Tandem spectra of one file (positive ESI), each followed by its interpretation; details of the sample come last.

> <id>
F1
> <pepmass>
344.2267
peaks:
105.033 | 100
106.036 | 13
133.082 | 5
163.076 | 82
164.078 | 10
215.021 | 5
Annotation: Likely heptaethylene glycol, OCCOCCOCCOCCOCCOCCOCCO (C14H30O8, [M+NH4]+). Likely class: Organooxygen compounds. A better scan would help confirm this. (p = 0.79). RT = 2.6 min.
Peaks: 163.076 C10H11O2+ | 105.033 C7H5O+
Structure candidates for C14H30O8 [M+NH4]+, most likely first: heptaethylene glycol, OCCOCCOCCOCCOCCOCCOCCO, p=0.79 | not listed, p=0.21

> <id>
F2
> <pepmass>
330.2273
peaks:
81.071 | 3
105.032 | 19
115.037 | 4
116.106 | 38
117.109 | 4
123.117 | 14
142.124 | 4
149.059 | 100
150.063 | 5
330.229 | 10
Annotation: Best ion formula, uncertain: C17H32NO5+. This spectrum alone may not be enough to confirm it. (p = 0.67). RT = 2.9 min.
Peaks: 330.229 C17H32NO5+ (precursor) | 149.059 C9H9O2+ | 123.117 C9H15+ | 105.032 C7H5O+

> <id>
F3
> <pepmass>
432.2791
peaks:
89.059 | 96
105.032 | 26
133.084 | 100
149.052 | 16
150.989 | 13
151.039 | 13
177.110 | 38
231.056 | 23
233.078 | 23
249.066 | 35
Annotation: Likely Nonaethylene glycol, OCCOCCOCCOCCOCCOCCOCCOCCOCCO (C18H38O10, [M+NH4]+). (p = 0.83). RT = 3.0 min.
Peaks: 151.039 C8H7O3+ | 150.989 C3H3O7+ | 133.084 C6H13O3+ (piece *CCOCCOCCO) | 105.032 C7H5O+ | 89.059 C4H9O2+ (piece *CCOCCO)
Structure candidates for C18H38O10 [M+NH4]+, most likely first: Nonaethylene glycol, OCCOCCOCCOCCOCCOCCOCCOCCOCCO, p=0.83 | not listed, p=0.17

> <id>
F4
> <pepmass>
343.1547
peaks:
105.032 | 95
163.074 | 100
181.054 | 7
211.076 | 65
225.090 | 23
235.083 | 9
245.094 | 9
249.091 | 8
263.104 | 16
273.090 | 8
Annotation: Tentatively Di(propylene glycol) dibenzoate, CC(COCC(C)OC(=O)c1ccccc1)OC(=O)c1ccccc1 or a related isomer (C20H22O5, [M+H]+). (p = 0.70). RT = 3.0 min.
Peaks: 273.090 C19H13O2+ (CH10O3 lost) | 263.104 C18H15O2+ (C2H8O3 lost) | 249.091 C17H13O2+ (C3H10O3 lost) | 245.094 C18H13O+ (C2H10O4 lost) | 225.090 C15H13O2+ | 211.076 C14H11O2+ | 163.074 C10H11O2+ | 105.032 C7H5O+
Structure candidates for C20H22O5 [M+H]+, most likely first: Di(propylene glycol) dibenzoate, CC(COCC(C)OC(=O)c1ccccc1)OC(=O)c1ccccc1, p=0.39 | 2-(2-benzoyloxypropoxy)propyl benzoate, CC(COC(=O)c1ccccc1)OCC(C)OC(=O)c1ccccc1, p=0.23 | 3-(3-benzoyloxypropoxy)propyl benzoate, O=C(OCCCOCCCOC(=O)c1ccccc1)c1ccccc1, p=0.10 | 3-(2-benzoyloxypropoxy)propyl benzoate, CC(COCCCOC(=O)c1ccccc1)OC(=O)c1ccccc1, p=0.07 | not listed, p=0.21

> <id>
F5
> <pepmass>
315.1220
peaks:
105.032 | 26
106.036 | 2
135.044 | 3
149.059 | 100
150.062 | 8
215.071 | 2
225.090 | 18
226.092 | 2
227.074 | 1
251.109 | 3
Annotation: Tentatively Diethylene glycol dibenzoate, O=C(OCCOCCOC(=O)c1ccccc1)c1ccccc1 (C18H18O5, [M+H]+). A better scan would help confirm this. (p = 0.64). RT = 3.1 min.
Peaks: 225.090 C15H13O2+ (C3H6O3 lost) | 149.059 C9H9O2+ | 105.032 C7H5O+
Structure candidates for C18H18O5 [M+H]+, most likely first: Diethylene glycol dibenzoate, O=C(OCCOCCOC(=O)c1ccccc1)c1ccccc1, p=0.64 | not listed, p=0.36

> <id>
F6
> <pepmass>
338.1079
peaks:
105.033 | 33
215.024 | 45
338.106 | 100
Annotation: Best ion formula, uncertain: C18H18NaO5+. What was isolated is the M+1 isotope of that ion. RT = 3.2 min

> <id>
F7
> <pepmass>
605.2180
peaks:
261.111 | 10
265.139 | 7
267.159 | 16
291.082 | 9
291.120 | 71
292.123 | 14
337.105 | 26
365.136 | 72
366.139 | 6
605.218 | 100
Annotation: Likely Lyoniresinol 9'-glucoside, COc1cc(C2c3c(cc(OC)c(O)c3OC)CC(CO)C2COC2OC(CO)C(O)C(O)C2O)cc(OC)c1O or a close isomer (C28H38O13, [M+Na]+). Likely class: Lignan glycosides. (p = 0.73). RT = 3.2 min.
Peaks: 605.218 C28H38NaO13+ (precursor) | 365.136 C20H22NaO5+ | 337.105 C18H18NaO5+ | 265.139 C13H22NaO4+
Structure candidates for C28H38O13 [M+Na]+, most likely first: Lyoniresinol 9'-glucoside, COc1cc(C2c3c(cc(OC)c(O)c3OC)CC(CO)C2COC2OC(CO)C(O)C(O)C2O)cc(OC)c1O, p=0.73 | Lyoniresinol 9-glucoside, COc1cc(C2c3c(cc(OC)c(O)c3OC)CC(COC3OC(CO)C(O)C(O)C3O)C2CO)cc(OC)c1O, p=0.03 | not listed, p=0.24

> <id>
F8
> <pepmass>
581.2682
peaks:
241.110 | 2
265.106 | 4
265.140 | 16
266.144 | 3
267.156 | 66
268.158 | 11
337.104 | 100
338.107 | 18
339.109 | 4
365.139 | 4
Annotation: Best ion formula, uncertain: C31H42NaO9+. A better scan would help confirm this. (p = 0.74). RT = 3.2 min.
Peaks: 267.156 C13H24NaO4+ | 265.140 C13H22NaO4+

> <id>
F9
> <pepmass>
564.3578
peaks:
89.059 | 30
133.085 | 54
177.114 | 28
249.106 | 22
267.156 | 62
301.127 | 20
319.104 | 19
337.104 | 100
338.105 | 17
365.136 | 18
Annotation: The ion is C24H54NO13+. A better scan would help confirm this. Some main peaks are unassigned, so the spectrum may be mixed. RT = 3.3 min

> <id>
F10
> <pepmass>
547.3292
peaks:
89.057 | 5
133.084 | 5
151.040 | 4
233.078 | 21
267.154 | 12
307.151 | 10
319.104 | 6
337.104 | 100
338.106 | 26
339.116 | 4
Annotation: Best ion formula, uncertain: C24H51O13+. A better scan would help confirm this. Some main peaks are unassigned, so the spectrum may be mixed. RT = 3.3 min

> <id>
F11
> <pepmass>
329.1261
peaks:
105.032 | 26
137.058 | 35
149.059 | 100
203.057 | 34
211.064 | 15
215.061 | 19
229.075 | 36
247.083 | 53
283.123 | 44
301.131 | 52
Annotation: Neutral losses: CO to 301.131, CH2O2 to 283.123. Formula candidates: C16H17N4O4+ 0.20. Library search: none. RT = 3.4 min

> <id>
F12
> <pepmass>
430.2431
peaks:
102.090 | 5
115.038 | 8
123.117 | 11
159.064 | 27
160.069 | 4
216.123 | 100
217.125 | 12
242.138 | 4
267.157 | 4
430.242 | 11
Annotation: Likely COC(=O)CCC(=O)OCCN1C(C)(C)CC(OC(=O)CCC(=O)OC)CC1(C)C (C21H35NO8, [M+H]+). Likely class: Carboxylic acids and derivatives. (p = 0.78). RT = 3.4 min.
Peaks: 430.242 C21H36NO8+ (precursor) | 216.123 C10H18NO4+ | 159.064 C7H11O4+ (piece *CCOC(=O)CCC(=O)OC) | 123.117 C9H15+ | 115.038 C5H7O3+ (piece *C(=O)CCC(=O)OC) | 102.090 C5H12NO+
Structure candidates for C21H35NO8 [M+H]+, most likely first: COC(=O)CCC(=O)OCCN1C(C)(C)CC(OC(=O)CCC(=O)OC)CC1(C)C, p=0.78 | not listed, p=0.22

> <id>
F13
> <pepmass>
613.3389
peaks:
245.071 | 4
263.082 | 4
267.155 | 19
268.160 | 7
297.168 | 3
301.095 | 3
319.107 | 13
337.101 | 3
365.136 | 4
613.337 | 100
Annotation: Best ion formula, uncertain: C26H54NaO14+. Another ion of the same compound would help confirm this. RT = 3.4 min

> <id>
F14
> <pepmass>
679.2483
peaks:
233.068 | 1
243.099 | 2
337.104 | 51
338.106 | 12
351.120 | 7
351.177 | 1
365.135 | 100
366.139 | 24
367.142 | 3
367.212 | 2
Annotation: Best ion formula, uncertain: C38H40NaO10+. Another ion of the same compound would help confirm this. (p = 0.86). RT = 3.5 min

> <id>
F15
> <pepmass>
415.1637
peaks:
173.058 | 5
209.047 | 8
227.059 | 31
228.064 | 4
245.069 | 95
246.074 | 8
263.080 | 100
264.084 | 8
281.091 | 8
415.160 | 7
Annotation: Best ion formula, uncertain: C19H27O10+. May be an in-source fragment. Some main peaks are unassigned, so the spectrum may be mixed. RT = 3.5 min

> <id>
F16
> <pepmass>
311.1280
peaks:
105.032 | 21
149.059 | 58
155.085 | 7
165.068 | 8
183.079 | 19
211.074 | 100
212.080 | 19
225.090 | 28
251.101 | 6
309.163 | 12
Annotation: Ion C19H19O4+, likely [M+H]+ of C19H18O4; structure open. (p = 0.88). RT = 3.6 min.
Peaks: 225.090 C15H13O2+ (C4H6O2 lost) | 211.074 C14H11O2+ | 183.079 C13H11O+ | 165.068 C13H9+ | 155.085 C12H11+ | 149.059 C9H9O2+ | 105.032 C7H5O+

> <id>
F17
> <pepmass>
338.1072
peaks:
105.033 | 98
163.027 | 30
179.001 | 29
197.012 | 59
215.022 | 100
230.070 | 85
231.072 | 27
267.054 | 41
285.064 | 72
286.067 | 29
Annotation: Best ion formula, uncertain: C18H18NaO5+. What was isolated is the M+1 isotope of that ion. RT = 3.7 min

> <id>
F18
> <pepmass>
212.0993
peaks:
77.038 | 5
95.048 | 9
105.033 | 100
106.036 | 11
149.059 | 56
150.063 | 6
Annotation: Tentatively 2-(2-Hydroxyethoxy)ethyl benzoate, O=C(OCCOCCO)c1ccccc1 (C11H14O4, [M+H]+). What was isolated is the M+1 isotope of that ion. (p = 0.70). RT = 3.7 min

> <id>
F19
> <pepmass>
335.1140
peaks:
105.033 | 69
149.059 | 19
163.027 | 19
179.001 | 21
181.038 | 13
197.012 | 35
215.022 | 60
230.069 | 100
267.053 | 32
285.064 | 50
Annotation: Likely metal adduct ion. (p = 0.66). RT = 3.7 min

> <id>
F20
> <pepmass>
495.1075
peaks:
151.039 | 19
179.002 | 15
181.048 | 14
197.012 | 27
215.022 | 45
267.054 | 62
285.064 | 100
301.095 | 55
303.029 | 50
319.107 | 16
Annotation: Formula candidates: C21H23N2O10S+ 0.25. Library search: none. RT = 3.8 min

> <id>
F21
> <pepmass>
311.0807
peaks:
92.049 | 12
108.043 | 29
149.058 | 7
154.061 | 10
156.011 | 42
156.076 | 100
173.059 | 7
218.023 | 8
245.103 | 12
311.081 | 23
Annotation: Likely Sulfadimethoxine, COc1cc(NS(=O)(=O)c2ccc(N)cc2)nc(OC)n1 (C12H14N4O4S, [M+H]+). (p = 0.79). RT = 3.8 min.
Peaks: 311.081 C12H15N4O4S+ (precursor) | 245.103 C12H13N4O2+ (H2O2S lost) | 218.023 C6H8N3O4S+ (piece *S(=O)(=O)Nc1cc(OC)nc(OC)n1) | 156.076 C6H10N3O2+ (piece *Nc1cc(OC)nc(OC)n1) | 156.011 C6H6NO2S+ (piece *S(=O)(=O)c1ccc(N)cc1) | 154.061 C6H8N3O2+ (piece *Nc1cc(OC)nc(OC)n1) | 92.049 C6H6N+ (piece *c1ccc(N)cc1)
Structure candidates for C12H14N4O4S [M+H]+, most likely first: Sulfadimethoxine, COc1cc(NS(=O)(=O)c2ccc(N)cc2)nc(OC)n1, p=0.79 | sulphamoprine, COc1cc(OC)nc(NS(=O)(=O)c2ccc(N)cc2)n1, p=0.09 | Sulfadoxine, COc1ncnc(NS(=O)(=O)c2ccc(N)cc2)c1OC, p=0.05 | not listed, p=0.07

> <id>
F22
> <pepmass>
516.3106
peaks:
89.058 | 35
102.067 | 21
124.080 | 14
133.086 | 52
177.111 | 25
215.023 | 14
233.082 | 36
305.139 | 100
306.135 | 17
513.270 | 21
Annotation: Best ion formula, uncertain: C26H46NO9+. A better scan would help confirm this. RT = 4.0 min

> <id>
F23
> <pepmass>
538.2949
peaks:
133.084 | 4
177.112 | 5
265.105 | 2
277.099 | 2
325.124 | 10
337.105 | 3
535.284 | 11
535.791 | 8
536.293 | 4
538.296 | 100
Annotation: Best ion formula, uncertain: C26H45NNaO9+. Another ion of the same compound would help confirm this. RT = 4.0 min

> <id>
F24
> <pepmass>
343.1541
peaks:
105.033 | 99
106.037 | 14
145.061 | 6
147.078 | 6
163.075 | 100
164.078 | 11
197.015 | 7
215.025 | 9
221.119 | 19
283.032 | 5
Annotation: Ion C20H23O5+, likely [M+H]+ of C20H22O5; structure open. A better scan would help confirm this. (p = 0.89). RT = 4.1 min.
Peaks: 221.119 C13H17O3+ | 163.075 C10H11O2+ | 105.033 C7H5O+
Structure candidates for C20H22O5 [M+H]+, most likely first: Di(propylene glycol) dibenzoate, CC(COCC(C)OC(=O)c1ccccc1)OC(=O)c1ccccc1, p=0.20 | 3-(3-benzoyloxypropoxy)propyl benzoate, O=C(OCCCOCCCOC(=O)c1ccccc1)c1ccccc1, p=0.03 | not listed, p=0.77

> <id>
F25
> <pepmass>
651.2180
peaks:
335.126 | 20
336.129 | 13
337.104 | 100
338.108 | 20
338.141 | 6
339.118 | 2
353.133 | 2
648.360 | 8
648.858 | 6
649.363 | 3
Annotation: Best ion formula, uncertain: C36H36NaO10+. (p = 0.87). RT = 4.1 min

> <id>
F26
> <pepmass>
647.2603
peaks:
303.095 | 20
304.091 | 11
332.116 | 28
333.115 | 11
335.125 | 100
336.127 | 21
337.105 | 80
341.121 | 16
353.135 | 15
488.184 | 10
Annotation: Best ion formula, uncertain: C38H40NaO8+. (p = 0.83). RT = 4.2 min.
Peaks: 333.115 C21H17O4+

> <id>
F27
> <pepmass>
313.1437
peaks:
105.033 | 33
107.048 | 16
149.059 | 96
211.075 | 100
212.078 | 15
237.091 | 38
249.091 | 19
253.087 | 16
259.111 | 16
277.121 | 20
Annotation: Ion C19H21O4+, likely [M+H]+ of C19H20O4; structure open. (p = 0.80). RT = 4.2 min.
Peaks: 277.121 C19H17O2+ (2 H2O lost) | 259.111 C19H15O+ (3 H2O lost) | 253.087 C16H13O3+ (C3H8O lost) | 249.091 C17H13O2+ (C2H8O2 lost) | 237.091 C16H13O2+ (C3H8O2 lost) | 211.075 C14H11O2+ | 149.059 C9H9O2+ | 107.048 C7H7O+ | 105.033 C7H5O+

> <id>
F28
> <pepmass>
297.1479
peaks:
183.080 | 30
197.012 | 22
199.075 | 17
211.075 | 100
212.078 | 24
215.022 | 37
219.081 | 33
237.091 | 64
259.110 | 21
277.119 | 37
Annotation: Ion C19H21O3+, likely [M+H]+ of C19H20O3; structure open. A better scan would help confirm this. (p = 0.77). RT = 4.2 min.
Peaks: 237.091 C16H13O2+ (C3H8O lost) | 219.081 C16H11O+ (C3H10O2 lost) | 211.075 C14H11O2+ (C5H10O lost) | 199.075 C13H11O2+ (C6H10O lost) | 183.080 C13H11O+

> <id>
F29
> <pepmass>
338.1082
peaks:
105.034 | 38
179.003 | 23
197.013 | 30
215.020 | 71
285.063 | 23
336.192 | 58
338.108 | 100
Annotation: Best ion formula, uncertain: C18H18NaO5+. What was isolated is the M+1 isotope of that ion. RT = 4.2 min

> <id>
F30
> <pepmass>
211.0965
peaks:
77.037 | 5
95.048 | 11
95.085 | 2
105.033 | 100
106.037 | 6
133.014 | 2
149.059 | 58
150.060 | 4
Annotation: Likely 2-(2-Hydroxyethoxy)ethyl benzoate, O=C(OCCOCCO)c1ccccc1 (C11H14O4, [M+H]+). Likely class: Benzene and substituted derivatives. (p = 0.75). RT = 4.2 min.
Peaks: 149.059 C9H9O2+ (piece *CCOC(=O)c1ccccc1) | 105.033 C7H5O+ benzoyl | 95.048 C6H7O+ | 77.037 C6H5+ phenyl
Structure candidates for C11H14O4 [M+H]+, most likely first: 2-(2-Hydroxyethoxy)ethyl benzoate, O=C(OCCOCCO)c1ccccc1, p=0.75 | not listed, p=0.25

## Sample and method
Organism: Homo sapiens
Instrument: maXis
Preparation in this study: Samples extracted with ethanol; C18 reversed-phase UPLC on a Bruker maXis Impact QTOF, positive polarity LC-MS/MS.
Method: C18 RP-UPLC maXis Impact positive mode
Clinical group: healthy late preterm infant
Material: skin swab
